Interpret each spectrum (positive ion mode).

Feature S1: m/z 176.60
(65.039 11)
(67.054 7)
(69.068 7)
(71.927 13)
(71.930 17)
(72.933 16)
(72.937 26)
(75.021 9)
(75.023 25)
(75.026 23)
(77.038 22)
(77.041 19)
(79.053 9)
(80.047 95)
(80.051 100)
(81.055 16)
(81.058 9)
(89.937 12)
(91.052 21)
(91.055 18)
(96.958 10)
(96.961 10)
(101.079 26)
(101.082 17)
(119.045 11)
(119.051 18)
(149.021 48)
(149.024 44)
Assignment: No formula scored well. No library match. Eluted at 141 s.

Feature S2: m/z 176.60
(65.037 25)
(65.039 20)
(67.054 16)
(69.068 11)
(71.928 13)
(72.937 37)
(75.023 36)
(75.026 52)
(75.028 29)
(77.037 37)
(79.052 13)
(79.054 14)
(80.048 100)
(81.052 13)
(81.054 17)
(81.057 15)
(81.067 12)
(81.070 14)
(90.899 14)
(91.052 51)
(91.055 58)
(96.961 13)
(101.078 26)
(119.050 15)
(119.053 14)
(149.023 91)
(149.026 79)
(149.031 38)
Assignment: No formula scored well. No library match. Eluted at 142 s.

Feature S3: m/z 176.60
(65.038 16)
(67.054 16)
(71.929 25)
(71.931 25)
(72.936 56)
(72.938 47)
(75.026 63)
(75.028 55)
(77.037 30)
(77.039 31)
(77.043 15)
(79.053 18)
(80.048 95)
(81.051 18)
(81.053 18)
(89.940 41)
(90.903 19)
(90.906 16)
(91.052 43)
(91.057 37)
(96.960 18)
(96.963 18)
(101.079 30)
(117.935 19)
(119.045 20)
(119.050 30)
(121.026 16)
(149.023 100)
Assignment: No formula scored well. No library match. Eluted at 143 s.

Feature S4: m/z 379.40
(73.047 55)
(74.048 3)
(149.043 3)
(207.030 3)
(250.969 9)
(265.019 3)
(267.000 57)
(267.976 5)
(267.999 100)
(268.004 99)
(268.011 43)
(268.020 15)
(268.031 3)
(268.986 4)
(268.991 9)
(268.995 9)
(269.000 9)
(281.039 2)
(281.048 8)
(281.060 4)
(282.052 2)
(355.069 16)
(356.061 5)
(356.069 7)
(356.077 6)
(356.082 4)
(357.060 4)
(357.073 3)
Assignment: Reads as siloxane background ion. Eluted at 143 s.

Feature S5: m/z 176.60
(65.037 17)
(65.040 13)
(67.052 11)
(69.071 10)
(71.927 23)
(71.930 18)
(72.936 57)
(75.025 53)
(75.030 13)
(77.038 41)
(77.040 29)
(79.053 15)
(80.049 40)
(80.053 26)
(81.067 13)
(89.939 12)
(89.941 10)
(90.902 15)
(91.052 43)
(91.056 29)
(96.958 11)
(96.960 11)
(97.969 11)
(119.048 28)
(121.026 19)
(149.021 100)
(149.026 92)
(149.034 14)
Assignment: No formula scored well. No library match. Eluted at 144 s.

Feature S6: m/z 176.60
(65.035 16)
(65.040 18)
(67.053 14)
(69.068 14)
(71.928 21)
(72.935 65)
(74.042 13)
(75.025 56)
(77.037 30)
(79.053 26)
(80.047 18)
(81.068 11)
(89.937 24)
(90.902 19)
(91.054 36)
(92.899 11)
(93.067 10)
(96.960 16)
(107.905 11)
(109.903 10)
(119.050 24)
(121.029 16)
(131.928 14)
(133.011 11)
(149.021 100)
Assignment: No formula scored well. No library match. Eluted at 146 s.

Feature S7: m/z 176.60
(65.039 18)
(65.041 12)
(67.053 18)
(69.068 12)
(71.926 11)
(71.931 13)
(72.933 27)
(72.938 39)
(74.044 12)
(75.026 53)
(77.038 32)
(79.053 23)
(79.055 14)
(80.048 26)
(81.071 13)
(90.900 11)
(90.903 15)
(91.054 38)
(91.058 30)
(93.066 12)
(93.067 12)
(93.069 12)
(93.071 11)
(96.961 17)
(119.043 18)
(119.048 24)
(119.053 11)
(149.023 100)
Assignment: No formula scored well. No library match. Eluted at 147 s.

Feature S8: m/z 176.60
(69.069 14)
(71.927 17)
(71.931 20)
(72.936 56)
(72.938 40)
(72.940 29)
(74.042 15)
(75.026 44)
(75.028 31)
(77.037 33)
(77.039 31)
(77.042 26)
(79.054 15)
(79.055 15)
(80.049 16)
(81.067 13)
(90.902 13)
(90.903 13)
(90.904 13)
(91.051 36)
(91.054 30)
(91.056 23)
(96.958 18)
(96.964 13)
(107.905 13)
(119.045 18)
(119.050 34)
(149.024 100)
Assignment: No formula scored well. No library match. Eluted at 147 s.

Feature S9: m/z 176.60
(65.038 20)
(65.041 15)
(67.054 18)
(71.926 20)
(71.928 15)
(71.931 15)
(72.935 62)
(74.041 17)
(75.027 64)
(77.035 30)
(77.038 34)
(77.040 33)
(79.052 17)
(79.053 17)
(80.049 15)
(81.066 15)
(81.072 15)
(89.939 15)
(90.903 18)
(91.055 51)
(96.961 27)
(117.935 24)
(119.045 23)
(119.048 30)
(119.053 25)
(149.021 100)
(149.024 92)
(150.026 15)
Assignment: No formula scored well. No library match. Eluted at 148 s.

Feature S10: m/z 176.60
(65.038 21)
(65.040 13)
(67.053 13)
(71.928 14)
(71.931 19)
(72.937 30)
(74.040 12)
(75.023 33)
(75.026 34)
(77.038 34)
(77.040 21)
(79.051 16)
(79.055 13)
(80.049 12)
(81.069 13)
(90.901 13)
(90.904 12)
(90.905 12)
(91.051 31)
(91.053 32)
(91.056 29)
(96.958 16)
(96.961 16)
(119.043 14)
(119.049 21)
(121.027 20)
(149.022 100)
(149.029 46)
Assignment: No formula scored well. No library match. Eluted at 149 s.

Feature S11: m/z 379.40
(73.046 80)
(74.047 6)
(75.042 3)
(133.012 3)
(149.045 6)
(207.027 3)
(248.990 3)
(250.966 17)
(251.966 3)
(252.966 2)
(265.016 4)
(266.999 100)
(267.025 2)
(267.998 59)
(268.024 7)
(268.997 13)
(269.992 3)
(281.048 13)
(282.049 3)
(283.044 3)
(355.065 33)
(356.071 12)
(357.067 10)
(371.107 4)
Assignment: Reads as siloxane background ion. Eluted at 149 s.

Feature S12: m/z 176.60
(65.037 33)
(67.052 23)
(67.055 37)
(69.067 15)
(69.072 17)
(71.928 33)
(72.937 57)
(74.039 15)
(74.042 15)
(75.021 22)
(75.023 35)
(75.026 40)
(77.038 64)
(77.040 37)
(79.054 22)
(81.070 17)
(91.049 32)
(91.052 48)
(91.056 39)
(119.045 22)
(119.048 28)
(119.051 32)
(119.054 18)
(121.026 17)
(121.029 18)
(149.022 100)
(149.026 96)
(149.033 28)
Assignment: No formula scored well. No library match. Eluted at 150 s.

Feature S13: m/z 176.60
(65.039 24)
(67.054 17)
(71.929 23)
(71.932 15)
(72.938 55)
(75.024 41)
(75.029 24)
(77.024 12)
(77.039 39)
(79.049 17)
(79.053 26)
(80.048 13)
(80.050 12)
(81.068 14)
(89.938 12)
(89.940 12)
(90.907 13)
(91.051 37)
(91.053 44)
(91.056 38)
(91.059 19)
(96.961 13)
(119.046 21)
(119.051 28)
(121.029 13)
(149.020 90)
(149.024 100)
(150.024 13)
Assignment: No formula scored well. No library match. Eluted at 151 s.

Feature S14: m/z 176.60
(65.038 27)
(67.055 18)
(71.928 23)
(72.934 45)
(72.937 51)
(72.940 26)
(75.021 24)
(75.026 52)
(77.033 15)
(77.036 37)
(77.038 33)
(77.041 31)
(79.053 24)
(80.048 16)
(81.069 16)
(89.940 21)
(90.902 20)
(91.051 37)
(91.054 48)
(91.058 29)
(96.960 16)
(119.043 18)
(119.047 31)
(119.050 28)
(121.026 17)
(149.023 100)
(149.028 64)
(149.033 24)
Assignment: No formula scored well. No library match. Eluted at 152 s.

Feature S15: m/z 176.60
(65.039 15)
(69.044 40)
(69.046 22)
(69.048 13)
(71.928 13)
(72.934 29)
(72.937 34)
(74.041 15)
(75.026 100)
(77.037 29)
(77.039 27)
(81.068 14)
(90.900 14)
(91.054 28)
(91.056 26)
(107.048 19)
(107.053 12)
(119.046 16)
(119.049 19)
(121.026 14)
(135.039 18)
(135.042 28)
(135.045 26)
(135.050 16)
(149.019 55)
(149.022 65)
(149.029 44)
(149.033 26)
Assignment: No formula scored well. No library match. Eluted at 153 s.

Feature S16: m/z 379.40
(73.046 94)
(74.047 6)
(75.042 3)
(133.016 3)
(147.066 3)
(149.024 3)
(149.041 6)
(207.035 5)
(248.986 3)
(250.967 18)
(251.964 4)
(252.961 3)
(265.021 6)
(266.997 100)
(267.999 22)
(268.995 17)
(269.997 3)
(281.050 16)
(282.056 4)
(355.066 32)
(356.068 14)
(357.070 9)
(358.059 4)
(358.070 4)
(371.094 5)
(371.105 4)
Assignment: Reads as siloxane background ion. A better scan would help confirm this. Eluted at 153 s.

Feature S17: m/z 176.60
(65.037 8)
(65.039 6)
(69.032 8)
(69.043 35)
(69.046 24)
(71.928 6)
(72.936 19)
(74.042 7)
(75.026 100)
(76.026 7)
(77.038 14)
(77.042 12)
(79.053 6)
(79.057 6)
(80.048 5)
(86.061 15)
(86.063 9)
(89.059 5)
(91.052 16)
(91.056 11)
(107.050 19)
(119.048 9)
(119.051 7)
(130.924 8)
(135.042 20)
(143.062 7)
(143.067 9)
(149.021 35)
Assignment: No formula scored well. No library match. Eluted at 153 s.

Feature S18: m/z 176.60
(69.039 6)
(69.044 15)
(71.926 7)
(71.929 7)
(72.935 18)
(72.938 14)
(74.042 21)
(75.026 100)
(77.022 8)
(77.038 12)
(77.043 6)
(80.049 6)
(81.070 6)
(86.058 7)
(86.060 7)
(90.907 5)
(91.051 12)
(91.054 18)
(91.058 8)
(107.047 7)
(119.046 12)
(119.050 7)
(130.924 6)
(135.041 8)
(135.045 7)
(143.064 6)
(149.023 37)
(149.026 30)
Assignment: No formula scored well. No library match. Eluted at 155 s.

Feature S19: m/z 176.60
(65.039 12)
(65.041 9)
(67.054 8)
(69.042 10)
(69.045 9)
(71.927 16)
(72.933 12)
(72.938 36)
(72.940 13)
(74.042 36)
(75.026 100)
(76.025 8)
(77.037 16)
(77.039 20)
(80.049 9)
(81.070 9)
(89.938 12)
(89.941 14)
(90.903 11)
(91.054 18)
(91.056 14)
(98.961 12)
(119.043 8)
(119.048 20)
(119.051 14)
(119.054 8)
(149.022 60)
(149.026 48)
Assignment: No formula scored well. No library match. Eluted at 156 s.

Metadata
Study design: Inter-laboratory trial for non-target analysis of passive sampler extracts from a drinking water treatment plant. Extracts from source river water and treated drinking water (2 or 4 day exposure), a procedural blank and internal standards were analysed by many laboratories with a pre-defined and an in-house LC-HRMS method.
Run type: blank
Method: in-house method, reversed-phase LC-HRMS
Tags: Network
